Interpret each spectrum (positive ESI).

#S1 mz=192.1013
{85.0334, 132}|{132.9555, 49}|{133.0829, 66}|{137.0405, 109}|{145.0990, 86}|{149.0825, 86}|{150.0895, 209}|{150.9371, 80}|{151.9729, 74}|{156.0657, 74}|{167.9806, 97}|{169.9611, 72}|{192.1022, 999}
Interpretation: Ion formula probably C11H14NO2+. Retention 4.0 min.

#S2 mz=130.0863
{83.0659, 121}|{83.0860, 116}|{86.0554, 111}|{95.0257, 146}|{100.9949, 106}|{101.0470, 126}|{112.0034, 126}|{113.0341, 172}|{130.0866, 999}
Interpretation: C6H12NO2+; most likely C6H11NO2 as [M+H]+. No structure assigned. Retention 4.1 min.

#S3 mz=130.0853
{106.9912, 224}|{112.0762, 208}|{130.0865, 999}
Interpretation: Ion formula probably C6H12NO2+. This scan alone may not settle the call. Retention 4.1 min.

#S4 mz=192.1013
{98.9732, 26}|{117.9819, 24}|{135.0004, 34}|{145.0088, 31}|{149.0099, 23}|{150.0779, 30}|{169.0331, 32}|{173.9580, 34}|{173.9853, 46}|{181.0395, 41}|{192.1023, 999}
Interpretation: Ion formula probably C11H14NO2+. This scan alone may not settle the call. Retention 4.1 min.

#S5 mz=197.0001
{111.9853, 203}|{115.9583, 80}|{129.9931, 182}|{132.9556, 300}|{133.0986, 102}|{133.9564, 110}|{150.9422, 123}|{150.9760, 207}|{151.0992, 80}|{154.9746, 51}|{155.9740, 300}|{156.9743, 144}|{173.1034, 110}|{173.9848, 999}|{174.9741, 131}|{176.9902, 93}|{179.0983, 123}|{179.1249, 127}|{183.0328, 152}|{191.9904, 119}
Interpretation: Reads as inorganic or metal-containing ion. This scan alone may not settle the call. Retention 4.1 min.

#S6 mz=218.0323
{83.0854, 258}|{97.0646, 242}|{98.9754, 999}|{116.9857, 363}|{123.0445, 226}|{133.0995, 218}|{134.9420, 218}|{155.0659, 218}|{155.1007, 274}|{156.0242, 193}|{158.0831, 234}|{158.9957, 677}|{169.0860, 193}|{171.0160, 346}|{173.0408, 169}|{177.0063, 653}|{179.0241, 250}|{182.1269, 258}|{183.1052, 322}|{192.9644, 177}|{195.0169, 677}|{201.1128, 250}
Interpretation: Unknown. Retention 4.2 min.

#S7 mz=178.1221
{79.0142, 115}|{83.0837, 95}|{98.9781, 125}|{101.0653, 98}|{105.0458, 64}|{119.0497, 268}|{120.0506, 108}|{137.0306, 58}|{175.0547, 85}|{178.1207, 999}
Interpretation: Ion formula probably C11H16NO+. Retention 4.2 min.

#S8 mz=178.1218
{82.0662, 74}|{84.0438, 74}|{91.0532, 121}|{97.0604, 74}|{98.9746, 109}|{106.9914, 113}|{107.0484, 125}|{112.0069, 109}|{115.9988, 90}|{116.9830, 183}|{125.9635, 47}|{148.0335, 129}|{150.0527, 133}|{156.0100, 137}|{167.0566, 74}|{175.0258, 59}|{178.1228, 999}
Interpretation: Ion formula probably C11H16NO+. This scan alone may not settle the call. Retention 4.2 min.

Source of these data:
MS platform: maXis
Run type: blank
Title: CalTech murine model autism study
